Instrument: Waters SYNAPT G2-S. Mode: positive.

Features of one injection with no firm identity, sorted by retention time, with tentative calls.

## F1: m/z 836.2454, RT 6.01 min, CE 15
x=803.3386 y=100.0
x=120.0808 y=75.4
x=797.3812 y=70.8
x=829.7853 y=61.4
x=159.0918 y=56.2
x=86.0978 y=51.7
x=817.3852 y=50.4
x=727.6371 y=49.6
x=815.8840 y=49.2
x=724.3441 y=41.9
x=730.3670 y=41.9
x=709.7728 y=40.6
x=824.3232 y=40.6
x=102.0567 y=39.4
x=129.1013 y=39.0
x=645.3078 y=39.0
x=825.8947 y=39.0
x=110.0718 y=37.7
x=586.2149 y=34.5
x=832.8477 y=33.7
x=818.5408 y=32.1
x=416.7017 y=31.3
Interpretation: Not annotated. The spectrum may be mixed.

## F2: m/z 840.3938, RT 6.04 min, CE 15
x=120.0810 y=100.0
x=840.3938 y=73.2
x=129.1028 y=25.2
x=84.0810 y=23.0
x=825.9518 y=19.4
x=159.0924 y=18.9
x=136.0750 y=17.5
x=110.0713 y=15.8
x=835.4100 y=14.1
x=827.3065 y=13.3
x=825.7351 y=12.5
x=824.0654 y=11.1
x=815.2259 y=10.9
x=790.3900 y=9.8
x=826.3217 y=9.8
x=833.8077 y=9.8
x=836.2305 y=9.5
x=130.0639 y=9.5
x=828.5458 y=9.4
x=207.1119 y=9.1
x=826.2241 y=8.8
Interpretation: Unknown. The spectrum may be mixed.

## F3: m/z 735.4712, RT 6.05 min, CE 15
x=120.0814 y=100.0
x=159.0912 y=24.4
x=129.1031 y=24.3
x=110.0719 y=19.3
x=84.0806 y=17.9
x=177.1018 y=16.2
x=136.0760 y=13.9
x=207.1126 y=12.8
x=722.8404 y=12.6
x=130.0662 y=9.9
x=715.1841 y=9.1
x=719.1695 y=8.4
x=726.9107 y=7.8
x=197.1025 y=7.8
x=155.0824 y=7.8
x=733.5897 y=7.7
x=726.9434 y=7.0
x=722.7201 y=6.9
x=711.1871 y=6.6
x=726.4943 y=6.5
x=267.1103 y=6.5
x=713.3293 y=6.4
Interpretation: Unknown. The spectrum may be mixed.

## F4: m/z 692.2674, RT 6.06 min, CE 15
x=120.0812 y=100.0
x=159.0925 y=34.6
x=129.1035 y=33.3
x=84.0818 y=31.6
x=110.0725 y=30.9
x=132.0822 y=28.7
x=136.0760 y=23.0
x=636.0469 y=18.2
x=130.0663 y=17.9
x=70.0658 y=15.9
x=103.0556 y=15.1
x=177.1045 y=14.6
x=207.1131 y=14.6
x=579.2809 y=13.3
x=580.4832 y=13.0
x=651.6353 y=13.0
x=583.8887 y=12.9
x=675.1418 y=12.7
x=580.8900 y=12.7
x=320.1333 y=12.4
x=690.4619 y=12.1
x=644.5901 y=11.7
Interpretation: No confident match or formula. The spectrum may be mixed.

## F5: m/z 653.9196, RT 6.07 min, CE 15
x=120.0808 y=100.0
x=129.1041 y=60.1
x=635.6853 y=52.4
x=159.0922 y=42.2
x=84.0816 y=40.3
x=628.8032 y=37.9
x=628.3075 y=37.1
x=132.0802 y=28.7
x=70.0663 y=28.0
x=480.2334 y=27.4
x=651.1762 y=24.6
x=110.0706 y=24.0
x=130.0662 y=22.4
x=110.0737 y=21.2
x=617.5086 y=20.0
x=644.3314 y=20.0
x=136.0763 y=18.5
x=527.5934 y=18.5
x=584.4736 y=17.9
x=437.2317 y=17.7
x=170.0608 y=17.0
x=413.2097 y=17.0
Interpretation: Not annotated. The spectrum may be mixed.

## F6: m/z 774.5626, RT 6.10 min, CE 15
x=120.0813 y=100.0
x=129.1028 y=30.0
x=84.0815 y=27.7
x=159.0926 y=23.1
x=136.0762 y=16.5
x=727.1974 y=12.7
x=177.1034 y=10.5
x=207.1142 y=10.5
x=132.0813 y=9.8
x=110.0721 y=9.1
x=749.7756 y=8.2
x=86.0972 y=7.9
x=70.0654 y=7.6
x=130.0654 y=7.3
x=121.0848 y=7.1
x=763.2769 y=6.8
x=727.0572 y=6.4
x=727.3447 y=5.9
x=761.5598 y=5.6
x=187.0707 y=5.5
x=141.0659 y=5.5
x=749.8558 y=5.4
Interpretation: Unassigned. The spectrum may be mixed.

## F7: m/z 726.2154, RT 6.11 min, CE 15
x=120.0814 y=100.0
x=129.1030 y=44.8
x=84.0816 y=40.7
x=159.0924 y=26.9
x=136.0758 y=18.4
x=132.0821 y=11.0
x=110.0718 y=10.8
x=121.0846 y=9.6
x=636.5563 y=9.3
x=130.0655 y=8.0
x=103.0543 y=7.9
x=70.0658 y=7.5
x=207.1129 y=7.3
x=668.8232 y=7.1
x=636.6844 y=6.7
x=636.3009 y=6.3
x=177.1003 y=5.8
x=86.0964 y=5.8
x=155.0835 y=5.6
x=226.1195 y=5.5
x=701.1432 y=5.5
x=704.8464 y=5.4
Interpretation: Not annotated. The spectrum may be mixed.

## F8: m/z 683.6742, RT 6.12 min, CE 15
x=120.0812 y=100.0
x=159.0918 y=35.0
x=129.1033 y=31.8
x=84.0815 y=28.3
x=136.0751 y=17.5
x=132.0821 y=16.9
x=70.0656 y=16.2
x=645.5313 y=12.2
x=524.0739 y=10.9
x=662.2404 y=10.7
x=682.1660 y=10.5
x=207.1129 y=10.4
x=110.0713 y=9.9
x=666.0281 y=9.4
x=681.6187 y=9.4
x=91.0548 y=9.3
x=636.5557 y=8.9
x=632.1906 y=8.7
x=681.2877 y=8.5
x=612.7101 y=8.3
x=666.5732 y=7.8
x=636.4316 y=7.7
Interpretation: Not annotated. The spectrum may be mixed.

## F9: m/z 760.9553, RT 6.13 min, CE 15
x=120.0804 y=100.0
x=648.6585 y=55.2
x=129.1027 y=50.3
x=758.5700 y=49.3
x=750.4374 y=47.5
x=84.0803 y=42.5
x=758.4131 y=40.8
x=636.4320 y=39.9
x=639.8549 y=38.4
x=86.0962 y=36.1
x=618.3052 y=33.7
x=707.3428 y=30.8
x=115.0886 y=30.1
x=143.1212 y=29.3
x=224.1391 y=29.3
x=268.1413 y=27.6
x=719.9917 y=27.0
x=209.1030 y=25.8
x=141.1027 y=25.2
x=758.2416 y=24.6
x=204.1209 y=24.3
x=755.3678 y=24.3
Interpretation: Unknown. The spectrum may be mixed.

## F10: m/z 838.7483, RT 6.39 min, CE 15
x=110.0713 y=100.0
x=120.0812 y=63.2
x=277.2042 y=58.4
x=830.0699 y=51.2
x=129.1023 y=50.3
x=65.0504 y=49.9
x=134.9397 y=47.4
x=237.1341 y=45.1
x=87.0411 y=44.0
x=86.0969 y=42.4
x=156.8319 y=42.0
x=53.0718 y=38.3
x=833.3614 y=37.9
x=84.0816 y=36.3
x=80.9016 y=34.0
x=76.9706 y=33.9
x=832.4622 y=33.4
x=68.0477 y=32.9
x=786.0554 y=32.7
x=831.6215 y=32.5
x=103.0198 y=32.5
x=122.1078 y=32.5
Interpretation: No confident match or formula. The spectrum may be mixed.

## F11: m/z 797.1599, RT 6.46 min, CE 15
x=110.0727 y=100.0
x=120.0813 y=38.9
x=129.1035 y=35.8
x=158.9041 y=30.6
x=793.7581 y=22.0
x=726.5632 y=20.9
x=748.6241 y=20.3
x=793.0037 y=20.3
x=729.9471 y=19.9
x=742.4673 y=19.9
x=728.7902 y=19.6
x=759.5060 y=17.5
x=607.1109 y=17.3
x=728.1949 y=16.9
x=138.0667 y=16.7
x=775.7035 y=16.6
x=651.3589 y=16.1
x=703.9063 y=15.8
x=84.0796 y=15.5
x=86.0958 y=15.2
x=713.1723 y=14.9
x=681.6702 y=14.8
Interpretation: No annotation. The spectrum may be mixed.

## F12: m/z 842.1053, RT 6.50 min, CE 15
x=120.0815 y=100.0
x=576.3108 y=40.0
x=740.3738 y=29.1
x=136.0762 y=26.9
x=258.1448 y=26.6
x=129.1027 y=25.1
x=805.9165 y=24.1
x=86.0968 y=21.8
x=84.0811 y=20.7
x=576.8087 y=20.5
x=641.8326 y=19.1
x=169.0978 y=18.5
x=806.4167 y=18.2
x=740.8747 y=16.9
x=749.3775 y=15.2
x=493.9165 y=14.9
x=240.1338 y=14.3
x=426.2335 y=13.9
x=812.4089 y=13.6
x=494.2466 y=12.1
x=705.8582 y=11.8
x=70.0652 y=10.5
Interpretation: No confident match or formula. The spectrum may be mixed.

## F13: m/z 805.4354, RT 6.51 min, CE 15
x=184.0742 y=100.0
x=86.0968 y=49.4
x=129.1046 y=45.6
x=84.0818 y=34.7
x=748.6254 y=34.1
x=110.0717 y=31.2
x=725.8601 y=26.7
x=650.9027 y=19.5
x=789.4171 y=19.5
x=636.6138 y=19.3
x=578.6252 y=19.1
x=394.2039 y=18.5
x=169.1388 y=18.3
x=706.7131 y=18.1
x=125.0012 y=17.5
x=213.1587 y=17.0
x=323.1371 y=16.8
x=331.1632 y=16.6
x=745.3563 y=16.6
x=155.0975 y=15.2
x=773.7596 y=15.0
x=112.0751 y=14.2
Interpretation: No annotation. The spectrum may be mixed.

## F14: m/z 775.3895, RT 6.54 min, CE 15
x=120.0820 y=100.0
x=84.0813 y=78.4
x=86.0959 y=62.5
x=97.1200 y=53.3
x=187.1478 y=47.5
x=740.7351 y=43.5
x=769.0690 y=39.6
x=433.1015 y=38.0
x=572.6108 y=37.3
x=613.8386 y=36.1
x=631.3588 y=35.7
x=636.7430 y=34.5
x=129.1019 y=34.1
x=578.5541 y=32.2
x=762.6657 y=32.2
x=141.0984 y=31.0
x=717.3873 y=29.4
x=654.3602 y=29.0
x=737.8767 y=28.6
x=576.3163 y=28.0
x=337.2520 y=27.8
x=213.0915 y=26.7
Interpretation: No annotation. The spectrum may be mixed.

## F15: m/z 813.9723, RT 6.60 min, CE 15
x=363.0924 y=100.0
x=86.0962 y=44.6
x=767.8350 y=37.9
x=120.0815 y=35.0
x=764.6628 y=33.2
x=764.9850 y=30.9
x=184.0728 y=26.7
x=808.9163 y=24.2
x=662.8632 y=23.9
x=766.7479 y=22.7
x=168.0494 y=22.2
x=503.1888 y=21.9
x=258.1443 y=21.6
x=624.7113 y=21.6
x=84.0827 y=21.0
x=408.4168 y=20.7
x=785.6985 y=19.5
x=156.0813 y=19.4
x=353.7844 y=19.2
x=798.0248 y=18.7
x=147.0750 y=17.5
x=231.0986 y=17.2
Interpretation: Unassigned. The spectrum may be mixed.

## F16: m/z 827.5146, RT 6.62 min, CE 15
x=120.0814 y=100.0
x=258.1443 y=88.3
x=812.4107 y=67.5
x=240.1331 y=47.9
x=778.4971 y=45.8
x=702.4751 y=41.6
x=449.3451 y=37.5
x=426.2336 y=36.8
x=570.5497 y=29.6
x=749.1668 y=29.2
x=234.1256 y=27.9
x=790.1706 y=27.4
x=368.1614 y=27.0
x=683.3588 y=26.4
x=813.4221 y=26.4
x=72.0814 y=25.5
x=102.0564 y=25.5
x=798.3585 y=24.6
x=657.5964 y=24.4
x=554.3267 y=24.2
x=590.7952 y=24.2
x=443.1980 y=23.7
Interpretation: No confident match or formula. The spectrum may be mixed.

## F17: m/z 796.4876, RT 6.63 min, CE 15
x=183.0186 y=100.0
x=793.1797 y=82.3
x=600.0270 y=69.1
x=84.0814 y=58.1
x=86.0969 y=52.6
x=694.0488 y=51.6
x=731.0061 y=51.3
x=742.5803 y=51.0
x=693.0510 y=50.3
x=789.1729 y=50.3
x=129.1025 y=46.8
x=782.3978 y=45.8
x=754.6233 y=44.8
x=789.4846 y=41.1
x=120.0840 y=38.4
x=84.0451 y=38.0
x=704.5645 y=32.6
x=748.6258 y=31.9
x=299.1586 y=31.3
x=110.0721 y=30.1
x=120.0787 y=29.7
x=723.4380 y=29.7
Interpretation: Unknown. The spectrum may be mixed.

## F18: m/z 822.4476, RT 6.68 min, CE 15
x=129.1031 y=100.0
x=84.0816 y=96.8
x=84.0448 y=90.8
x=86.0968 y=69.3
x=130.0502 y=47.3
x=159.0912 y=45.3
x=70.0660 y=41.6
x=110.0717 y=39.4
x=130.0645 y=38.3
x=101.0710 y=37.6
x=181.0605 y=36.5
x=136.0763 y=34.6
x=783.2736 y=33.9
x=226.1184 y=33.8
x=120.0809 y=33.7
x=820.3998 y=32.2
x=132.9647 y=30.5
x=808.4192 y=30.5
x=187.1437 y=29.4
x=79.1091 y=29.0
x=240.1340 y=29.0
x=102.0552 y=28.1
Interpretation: No confident match or formula. The spectrum may be mixed.

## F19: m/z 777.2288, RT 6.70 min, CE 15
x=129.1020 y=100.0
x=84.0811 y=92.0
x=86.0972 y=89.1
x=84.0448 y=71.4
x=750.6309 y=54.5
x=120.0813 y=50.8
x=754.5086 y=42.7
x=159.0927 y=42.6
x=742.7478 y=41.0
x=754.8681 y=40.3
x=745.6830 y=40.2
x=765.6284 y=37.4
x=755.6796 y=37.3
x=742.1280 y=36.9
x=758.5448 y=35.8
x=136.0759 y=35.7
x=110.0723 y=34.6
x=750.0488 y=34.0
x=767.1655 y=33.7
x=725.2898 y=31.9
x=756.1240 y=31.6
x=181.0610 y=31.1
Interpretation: No confident match or formula. The spectrum may be mixed.

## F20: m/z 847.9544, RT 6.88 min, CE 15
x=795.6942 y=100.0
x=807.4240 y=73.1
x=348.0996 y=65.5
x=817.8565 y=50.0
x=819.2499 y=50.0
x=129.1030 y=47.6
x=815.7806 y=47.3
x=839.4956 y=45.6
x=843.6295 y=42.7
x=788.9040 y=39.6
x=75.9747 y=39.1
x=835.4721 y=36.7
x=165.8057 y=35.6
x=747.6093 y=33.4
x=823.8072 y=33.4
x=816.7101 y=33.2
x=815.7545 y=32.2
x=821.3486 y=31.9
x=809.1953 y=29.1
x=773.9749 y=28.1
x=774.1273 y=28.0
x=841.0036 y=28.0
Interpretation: No annotation. The spectrum may be mixed.

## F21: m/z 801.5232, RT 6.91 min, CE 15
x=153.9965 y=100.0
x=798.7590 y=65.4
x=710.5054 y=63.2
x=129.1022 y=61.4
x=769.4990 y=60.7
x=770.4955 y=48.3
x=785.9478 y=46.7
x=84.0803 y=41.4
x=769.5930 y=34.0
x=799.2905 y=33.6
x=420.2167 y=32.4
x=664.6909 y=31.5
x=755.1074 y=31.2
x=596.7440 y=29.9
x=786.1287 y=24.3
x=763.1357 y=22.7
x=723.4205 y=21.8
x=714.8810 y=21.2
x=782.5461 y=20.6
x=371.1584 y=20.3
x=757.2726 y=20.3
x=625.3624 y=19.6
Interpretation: Unassigned. The spectrum may be mixed.

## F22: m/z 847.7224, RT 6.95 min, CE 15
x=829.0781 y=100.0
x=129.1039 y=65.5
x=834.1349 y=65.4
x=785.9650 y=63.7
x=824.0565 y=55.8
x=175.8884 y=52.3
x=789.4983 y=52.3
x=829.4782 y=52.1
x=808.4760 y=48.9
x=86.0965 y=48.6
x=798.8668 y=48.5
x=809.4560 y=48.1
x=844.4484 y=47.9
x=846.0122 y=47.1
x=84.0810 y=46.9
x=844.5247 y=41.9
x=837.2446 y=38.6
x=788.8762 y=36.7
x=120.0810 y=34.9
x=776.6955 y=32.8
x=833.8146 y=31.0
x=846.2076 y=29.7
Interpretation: Unknown. The spectrum may be mixed.
